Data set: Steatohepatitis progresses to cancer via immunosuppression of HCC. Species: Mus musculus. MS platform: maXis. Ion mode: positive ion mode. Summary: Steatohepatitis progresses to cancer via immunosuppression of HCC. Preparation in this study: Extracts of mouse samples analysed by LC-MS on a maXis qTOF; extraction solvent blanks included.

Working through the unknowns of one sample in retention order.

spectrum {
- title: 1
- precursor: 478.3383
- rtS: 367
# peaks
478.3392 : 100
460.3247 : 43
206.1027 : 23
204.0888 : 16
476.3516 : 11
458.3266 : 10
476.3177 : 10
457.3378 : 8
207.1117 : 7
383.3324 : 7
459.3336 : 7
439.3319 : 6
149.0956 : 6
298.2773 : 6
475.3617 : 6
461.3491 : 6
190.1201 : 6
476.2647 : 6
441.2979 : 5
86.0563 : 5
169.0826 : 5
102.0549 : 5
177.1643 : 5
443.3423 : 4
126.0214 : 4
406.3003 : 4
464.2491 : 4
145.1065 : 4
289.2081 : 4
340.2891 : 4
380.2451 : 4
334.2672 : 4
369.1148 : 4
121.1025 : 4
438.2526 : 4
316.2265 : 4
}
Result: Tentative composition C24H48NO8+. This scan alone may not settle the call.

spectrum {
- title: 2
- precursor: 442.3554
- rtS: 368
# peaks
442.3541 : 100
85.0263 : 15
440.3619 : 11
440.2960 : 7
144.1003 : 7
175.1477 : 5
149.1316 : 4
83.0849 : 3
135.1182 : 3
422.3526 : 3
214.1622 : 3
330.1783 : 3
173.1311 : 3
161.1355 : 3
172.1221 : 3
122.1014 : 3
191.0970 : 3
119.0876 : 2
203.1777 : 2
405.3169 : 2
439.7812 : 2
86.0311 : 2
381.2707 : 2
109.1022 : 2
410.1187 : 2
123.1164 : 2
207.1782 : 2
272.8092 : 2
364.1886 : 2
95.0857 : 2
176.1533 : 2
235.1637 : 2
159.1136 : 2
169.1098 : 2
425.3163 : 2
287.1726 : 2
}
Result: Tentative composition C25H48NO5+. This scan alone may not settle the call.

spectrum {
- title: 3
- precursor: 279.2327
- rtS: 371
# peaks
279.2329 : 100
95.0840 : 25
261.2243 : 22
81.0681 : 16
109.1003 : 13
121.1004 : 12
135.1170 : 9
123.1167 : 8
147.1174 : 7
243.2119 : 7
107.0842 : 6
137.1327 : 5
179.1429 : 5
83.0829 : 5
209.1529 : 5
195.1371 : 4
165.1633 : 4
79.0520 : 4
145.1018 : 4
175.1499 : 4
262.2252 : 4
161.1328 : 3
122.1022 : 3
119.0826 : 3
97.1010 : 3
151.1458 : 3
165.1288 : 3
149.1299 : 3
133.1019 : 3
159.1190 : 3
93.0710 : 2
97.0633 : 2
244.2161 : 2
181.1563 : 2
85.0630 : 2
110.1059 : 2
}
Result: Ion formula C18H31O2+; adduct and structure open. This scan alone may not settle the call.

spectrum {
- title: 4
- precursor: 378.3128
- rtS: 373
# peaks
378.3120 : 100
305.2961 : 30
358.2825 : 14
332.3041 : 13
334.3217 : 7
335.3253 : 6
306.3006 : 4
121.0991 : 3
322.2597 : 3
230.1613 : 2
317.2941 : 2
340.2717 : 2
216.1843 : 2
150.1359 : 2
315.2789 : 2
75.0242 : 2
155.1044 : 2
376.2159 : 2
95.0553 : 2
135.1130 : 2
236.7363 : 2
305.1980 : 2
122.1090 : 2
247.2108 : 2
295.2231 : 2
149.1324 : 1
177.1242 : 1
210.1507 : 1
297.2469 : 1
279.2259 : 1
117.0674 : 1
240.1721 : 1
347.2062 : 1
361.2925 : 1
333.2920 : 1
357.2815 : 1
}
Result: Tentative composition C22H40N3O2+. This scan alone may not settle the call.

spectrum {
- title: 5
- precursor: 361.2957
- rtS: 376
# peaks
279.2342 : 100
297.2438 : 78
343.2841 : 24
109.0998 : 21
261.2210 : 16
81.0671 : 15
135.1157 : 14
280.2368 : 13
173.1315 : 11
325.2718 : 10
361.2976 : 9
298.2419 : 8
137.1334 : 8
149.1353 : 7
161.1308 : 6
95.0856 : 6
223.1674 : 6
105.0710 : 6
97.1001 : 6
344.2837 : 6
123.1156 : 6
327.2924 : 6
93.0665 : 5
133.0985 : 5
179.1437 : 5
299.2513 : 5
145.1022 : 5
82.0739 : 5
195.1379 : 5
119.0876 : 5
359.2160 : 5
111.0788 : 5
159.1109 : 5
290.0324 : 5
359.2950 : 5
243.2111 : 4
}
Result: Tentative composition C20H41O5+. This scan alone may not settle the call.

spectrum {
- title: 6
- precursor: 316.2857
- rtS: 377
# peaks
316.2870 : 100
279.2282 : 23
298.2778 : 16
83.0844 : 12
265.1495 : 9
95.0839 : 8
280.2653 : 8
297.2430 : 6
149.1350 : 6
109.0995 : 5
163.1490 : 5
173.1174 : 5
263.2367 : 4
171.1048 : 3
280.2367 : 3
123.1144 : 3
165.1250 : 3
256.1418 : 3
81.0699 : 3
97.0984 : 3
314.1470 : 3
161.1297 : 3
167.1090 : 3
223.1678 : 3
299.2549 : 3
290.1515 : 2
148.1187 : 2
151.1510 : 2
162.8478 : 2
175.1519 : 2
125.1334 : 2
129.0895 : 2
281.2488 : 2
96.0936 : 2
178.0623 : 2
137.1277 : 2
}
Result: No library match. Formula: undetermined. Fragments with one fitting formula: 173.1174 C9H17O3+, 81.0699 C6H9+.

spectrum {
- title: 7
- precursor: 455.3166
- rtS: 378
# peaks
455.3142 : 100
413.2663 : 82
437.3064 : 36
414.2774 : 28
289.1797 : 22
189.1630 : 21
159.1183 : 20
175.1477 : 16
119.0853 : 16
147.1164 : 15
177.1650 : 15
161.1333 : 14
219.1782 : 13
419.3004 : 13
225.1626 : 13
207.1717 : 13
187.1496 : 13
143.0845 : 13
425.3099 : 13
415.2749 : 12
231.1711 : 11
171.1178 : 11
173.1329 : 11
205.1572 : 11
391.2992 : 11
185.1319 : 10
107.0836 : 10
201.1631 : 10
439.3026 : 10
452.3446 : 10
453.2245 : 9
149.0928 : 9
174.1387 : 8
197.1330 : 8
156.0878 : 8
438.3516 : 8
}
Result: Fragments: 437.3064 C29H41O3+, 289.1797 C18H25O3+, 189.1630 C14H21+, 175.1477 C13H19+. Ion formula C29H43O4+; adduct and structure open.

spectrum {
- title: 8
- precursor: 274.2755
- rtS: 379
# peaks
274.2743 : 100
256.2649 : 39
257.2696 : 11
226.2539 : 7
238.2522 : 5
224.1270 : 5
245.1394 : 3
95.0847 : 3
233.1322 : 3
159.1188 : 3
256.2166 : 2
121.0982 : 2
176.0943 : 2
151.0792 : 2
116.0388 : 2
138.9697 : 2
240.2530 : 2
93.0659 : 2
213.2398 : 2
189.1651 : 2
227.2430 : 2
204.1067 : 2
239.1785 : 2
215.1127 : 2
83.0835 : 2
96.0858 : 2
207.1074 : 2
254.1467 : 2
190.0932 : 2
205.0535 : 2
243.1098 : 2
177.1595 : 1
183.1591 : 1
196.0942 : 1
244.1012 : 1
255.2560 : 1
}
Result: Fragment formulas: 238.2522 C16H32N+, 226.2539 C15H32N+, 95.0847 C7H11+. Tentative composition C16H36NO2+.

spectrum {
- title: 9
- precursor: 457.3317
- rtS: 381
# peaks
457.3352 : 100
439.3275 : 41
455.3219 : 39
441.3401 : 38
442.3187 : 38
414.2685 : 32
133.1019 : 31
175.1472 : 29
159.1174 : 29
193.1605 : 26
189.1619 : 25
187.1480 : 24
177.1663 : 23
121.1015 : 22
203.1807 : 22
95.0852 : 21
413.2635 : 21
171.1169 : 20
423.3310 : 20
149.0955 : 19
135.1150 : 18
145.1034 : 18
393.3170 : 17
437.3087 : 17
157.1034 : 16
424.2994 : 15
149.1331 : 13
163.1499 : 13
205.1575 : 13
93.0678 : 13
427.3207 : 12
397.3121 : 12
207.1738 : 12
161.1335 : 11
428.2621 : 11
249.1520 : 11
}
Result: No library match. Formula: undetermined. Precursor loses CH2O to 427.3207. Fragments with one fitting formula: 159.1174 C12H15+, 133.1019 C10H13+, 121.1015 C9H13+.

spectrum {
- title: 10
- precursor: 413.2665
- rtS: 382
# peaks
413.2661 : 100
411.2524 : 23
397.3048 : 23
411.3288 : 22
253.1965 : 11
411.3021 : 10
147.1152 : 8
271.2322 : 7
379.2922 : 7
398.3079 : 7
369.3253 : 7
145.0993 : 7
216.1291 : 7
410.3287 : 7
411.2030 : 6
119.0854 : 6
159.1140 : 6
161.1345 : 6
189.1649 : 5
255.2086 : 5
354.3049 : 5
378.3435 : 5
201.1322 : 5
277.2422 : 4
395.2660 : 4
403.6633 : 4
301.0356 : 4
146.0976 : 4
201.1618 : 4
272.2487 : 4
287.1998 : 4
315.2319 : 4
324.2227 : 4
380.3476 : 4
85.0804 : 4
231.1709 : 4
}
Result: Tentative composition C24H38NaO4+.

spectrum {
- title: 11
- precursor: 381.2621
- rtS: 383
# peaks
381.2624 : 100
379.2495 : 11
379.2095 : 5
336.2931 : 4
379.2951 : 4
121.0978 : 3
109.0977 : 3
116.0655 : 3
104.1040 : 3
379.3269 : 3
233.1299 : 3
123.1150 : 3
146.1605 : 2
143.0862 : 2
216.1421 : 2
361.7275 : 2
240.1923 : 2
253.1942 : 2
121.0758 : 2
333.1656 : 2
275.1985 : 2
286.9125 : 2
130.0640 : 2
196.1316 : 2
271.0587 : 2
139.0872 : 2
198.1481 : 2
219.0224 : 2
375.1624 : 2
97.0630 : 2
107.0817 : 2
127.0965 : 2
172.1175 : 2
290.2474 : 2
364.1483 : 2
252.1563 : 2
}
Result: Tentative composition C20H38NaO5+. Another ion of the same compound would help confirm this.

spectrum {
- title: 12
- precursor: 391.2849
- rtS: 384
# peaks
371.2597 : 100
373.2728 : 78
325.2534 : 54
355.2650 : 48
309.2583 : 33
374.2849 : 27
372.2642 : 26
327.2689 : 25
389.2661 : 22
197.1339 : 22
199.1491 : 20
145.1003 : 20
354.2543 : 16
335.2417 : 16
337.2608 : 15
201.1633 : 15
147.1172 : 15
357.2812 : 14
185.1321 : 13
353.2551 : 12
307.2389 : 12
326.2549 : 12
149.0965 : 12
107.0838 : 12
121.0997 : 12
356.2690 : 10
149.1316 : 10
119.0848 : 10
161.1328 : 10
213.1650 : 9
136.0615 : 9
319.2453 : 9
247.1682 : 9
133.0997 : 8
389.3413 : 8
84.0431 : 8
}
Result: Fragments: 373.2728 C24H37O3+, 327.2689 C23H35O+, 325.2534 C23H33O+, 309.2583 C23H33+. Ion formula C24H39O4+; adduct and structure open.

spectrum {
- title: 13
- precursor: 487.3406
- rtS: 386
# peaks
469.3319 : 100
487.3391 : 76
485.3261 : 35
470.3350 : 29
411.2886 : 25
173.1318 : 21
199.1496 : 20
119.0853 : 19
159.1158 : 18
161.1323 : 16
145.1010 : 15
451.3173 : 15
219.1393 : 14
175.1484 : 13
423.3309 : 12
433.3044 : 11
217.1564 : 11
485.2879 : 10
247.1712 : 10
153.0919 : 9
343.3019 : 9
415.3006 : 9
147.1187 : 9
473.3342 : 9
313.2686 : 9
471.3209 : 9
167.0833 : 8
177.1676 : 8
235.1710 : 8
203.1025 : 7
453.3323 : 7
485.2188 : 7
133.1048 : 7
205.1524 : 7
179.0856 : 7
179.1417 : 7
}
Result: Main product ions: 173.1318 C13H17+, 161.1323 C12H17+, 159.1158 C12H15+, 119.0853 C9H11+. Ion formula C28H48NaO5+; adduct and structure open.

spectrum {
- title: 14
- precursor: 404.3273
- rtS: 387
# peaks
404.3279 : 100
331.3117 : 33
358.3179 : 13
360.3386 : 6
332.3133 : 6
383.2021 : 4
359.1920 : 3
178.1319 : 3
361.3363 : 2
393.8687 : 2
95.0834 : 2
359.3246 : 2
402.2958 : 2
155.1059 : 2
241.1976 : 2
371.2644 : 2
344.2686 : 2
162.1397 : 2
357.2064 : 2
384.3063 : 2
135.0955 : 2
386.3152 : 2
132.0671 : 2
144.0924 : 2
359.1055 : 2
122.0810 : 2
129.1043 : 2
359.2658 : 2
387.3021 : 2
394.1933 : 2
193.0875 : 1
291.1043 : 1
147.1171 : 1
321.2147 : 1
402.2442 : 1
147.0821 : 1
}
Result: Ion C24H42N3O2+, likely [M+H]+ of C24H41N3O2; structure open. Class: Carboxylic acids and derivatives. This scan alone may not settle the call. (p = 0.88).
Candidates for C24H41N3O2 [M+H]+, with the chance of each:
CCCCCCCCC=CCCCCCCCC1NC(C(=O)O)Cc2[nH]cnc21 (in silico) (0.16)
something else (0.84)

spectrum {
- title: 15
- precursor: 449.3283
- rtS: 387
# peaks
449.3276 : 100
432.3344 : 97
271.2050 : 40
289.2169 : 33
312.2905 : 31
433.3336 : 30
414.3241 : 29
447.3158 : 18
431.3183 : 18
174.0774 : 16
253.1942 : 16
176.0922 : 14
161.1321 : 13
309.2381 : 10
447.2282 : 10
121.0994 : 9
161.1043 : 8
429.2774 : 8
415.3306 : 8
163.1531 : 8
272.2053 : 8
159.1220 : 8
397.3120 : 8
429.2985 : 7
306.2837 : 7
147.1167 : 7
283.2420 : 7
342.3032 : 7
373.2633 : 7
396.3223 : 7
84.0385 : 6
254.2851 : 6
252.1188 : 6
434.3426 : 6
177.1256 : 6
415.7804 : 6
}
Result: Fragment formulas: 289.2169 C19H29O2+, 271.2050 C19H27O+, 161.1321 C12H17+, 147.1167 C11H15+. Tentative composition C27H45O5+.
